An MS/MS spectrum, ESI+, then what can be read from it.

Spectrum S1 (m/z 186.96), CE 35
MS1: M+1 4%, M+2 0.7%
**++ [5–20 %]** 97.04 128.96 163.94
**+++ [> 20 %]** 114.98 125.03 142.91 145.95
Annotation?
Reads as inorganic or metal-containing ion. This scan alone may not settle the call. Estimated probability 0.78. Elutes at 77 s.

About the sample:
Listed for the study as a whole: Physcomitrium patens, blank sample
Mass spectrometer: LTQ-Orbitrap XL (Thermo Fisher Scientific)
Run details: tissue: gametophore; strain: Gransden; treatment: control; organism: Physcomitrium patens
Dataset: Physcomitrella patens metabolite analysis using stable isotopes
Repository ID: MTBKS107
